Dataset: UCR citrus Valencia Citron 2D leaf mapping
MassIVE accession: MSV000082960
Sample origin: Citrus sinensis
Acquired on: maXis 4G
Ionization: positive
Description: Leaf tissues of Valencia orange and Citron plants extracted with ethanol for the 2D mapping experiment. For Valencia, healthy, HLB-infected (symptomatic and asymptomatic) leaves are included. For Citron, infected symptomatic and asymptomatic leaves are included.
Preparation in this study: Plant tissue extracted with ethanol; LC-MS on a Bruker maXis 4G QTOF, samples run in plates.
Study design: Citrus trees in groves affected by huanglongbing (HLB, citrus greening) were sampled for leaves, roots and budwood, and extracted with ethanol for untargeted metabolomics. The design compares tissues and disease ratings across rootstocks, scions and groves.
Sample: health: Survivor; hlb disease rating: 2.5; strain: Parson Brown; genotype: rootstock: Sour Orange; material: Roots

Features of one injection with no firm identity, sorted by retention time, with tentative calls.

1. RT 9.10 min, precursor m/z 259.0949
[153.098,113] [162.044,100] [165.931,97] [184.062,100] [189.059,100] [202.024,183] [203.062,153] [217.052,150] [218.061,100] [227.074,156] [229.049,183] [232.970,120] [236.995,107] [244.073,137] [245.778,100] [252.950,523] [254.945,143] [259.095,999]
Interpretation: Composition C15H15O4+; not identified further. A better scan would help confirm this.

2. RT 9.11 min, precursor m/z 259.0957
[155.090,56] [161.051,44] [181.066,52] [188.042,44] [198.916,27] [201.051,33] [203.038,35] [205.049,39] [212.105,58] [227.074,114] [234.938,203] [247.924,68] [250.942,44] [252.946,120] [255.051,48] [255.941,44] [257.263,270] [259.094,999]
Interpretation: Composition C15H15O4+; not identified further. A better scan would help confirm this.

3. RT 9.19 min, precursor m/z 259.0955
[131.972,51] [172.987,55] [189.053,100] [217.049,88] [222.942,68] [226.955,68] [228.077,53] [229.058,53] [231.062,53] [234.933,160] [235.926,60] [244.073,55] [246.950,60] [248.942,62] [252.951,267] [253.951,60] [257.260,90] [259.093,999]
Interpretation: Tentative composition C15H15O4+.

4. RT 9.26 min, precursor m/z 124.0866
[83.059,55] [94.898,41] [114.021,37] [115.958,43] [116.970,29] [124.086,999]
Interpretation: Tentative composition C6H10N3+.

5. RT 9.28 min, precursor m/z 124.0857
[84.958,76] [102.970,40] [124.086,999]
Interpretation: Tentative composition C6H10N3+. A better scan would help confirm this.

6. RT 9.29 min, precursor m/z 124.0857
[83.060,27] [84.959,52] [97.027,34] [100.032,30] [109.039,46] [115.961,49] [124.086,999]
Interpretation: Tentative composition C6H10N3+. A better scan would help confirm this.

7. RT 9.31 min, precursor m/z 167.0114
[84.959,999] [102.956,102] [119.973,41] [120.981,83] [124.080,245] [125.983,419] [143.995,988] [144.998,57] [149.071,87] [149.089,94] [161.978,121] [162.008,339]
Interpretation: Reads as inorganic or metal-containing ion. Confidence 0.80.

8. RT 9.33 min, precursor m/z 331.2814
[125.128,114] [219.140,164] [221.230,85] [227.061,89] [238.136,89] [239.234,999] [C16H31O+] [240.235,167] [251.133,103] [257.241,89] [263.022,107] [279.908,92] [287.123,103] [301.899,124] [305.092,153] [313.271,604] [C19H37O3+] [313.895,114] [314.279,356] [317.910,96]
Interpretation: A weak lead: MG 16:0, C19H38O4, [M+H]+. Confidence 0.58.

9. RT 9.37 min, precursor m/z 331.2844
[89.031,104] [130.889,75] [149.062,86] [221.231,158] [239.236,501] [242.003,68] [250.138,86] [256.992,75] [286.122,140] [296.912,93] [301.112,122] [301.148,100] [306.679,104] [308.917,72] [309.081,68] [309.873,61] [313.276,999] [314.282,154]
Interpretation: Tentative composition C19H39O4+.

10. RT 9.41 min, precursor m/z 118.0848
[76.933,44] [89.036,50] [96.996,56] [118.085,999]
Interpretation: Composition C5H12NO2+; not identified further. A better scan would help confirm this.

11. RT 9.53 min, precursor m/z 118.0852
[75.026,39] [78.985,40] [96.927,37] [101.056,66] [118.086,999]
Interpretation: Tentative composition C5H12NO2+.

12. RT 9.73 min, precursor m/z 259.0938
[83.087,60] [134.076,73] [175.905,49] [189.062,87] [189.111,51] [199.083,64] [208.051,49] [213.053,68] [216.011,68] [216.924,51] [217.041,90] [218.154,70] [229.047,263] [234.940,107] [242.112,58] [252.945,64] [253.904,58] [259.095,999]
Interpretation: Composition C15H15O4+; not identified further. A better scan would help confirm this.

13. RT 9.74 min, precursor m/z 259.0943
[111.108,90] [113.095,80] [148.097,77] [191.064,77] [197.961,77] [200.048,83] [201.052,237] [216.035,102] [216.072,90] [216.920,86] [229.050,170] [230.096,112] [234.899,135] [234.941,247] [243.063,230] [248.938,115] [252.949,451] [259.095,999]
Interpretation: Composition C15H15O4+; not identified further. A better scan would help confirm this.

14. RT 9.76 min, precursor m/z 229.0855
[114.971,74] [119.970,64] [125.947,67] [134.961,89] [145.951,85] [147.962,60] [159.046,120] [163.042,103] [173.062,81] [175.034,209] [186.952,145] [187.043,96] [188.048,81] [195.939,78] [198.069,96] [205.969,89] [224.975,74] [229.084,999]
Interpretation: Composition C14H13O3+; not identified further. A better scan would help confirm this.

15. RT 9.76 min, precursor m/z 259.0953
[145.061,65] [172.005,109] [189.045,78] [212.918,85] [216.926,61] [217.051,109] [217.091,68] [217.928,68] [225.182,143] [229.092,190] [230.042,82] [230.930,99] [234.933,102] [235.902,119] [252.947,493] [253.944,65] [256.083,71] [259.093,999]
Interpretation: Composition C15H15O4+; not identified further. A better scan would help confirm this.
